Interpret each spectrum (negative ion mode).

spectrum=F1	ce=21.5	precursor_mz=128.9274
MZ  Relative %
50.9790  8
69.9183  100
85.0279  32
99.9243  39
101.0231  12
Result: Reads as inorganic or metal-containing ion. The spectrum may be mixed. RT 656 s.

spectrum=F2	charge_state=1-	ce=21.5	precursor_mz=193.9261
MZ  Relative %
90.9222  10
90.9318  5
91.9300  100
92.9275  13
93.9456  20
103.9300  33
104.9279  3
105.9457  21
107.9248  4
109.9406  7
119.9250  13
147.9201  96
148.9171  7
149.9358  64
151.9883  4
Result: Reads as inorganic or metal-containing ion. RT 658 s.

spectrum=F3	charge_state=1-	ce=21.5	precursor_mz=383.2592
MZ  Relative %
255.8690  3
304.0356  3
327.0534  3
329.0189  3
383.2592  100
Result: Best ion formula, uncertain: C25H35O3-. RT 662 s.

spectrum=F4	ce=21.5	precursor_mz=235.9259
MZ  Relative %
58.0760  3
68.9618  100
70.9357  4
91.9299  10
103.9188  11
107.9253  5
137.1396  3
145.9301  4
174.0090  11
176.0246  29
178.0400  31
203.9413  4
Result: Reads as inorganic or metal-containing ion. A better scan would help confirm this. RT 662 s.

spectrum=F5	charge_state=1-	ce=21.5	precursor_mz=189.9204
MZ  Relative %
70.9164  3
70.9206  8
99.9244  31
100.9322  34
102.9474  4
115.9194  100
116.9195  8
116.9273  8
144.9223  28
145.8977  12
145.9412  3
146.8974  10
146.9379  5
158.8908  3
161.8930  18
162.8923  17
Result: Reads as inorganic or metal-containing ion. RT 658 s.

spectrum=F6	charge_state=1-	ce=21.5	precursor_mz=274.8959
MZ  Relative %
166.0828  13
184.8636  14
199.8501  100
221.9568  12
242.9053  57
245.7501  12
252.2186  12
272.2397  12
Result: Reads as inorganic or metal-containing ion. RT 656 s.

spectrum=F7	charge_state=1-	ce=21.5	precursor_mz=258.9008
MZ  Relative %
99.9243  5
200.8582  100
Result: Reads as inorganic or metal-containing ion. A better scan would help confirm this. RT 660 s.

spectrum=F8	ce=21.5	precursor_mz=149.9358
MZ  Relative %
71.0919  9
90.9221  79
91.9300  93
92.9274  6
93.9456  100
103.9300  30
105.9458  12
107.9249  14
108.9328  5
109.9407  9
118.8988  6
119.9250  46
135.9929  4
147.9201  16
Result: Reads as inorganic or metal-containing ion. RT 655 s.

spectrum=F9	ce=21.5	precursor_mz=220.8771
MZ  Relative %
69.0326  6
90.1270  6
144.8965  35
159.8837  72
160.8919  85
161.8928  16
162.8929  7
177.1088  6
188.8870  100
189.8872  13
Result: Reads as inorganic or metal-containing ion. RT 661 s.

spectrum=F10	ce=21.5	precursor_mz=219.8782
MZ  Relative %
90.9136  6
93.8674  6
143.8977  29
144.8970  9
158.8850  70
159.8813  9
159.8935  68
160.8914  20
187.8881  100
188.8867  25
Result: Reads as inorganic or metal-containing ion. RT 662 s.

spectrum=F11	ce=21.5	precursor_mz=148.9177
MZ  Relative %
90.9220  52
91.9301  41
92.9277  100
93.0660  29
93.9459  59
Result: Reads as inorganic or metal-containing ion. RT 655 s.

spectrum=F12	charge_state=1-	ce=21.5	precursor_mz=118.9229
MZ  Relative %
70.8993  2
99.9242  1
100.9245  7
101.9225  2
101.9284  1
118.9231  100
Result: Reads as inorganic or metal-containing ion. RT 660 s.

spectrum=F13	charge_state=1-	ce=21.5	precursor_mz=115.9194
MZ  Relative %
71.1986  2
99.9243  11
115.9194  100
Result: Reads as inorganic or metal-containing ion. A better scan would help confirm this. RT 661 s.

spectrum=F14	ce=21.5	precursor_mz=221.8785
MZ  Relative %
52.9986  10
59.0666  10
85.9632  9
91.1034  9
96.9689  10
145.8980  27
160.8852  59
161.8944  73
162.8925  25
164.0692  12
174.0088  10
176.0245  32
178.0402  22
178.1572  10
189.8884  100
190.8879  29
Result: Reads as inorganic or metal-containing ion. RT 662 s.

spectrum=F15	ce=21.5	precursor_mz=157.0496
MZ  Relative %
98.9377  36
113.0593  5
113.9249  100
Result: Reads as inorganic or metal-containing ion. The spectrum may be mixed. RT 661 s.

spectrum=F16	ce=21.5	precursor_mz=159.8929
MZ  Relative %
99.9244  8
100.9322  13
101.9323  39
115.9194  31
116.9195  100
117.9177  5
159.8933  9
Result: Reads as inorganic or metal-containing ion. The spectrum may be mixed. RT 658 s.

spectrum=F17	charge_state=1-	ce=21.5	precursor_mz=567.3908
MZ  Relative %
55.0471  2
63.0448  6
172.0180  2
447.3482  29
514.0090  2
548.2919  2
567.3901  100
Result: Best ion formula, uncertain: C32H55O8-. RT 659 s.

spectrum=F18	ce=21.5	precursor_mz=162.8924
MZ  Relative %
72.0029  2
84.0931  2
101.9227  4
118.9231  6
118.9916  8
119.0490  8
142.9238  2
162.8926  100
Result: Reads as inorganic or metal-containing ion. A better scan would help confirm this. RT 662 s.

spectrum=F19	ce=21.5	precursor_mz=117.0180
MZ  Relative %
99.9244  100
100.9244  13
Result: Reads as inorganic or metal-containing ion. A better scan would help confirm this. The spectrum may be mixed. RT 659 s.

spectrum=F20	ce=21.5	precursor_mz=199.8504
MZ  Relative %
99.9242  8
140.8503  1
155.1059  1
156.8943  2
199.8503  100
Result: Reads as inorganic or metal-containing ion. RT 655 s.

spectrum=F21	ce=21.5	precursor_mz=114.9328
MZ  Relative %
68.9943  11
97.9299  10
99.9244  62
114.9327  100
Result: Reads as inorganic or metal-containing ion. A better scan would help confirm this. RT 660 s.

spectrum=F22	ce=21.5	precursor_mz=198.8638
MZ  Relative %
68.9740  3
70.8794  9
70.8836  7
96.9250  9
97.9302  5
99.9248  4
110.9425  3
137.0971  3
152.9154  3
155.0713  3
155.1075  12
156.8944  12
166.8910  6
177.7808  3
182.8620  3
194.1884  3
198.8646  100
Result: Reads as inorganic or metal-containing ion. The spectrum may be mixed. RT 656 s.

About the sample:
Organism: Solanum lycopersicum
MS platform: Thermo Q Exactive Plus Orbitrap
Preparation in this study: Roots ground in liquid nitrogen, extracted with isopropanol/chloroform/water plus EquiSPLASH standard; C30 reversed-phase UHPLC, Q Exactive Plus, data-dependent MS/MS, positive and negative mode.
Method: C30 reversed phase, negative mode
Strain: Moneymaker
Extract: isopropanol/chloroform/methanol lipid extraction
Treatment: hypoxia (48 h waterlogging)
Material: roots
Dataset: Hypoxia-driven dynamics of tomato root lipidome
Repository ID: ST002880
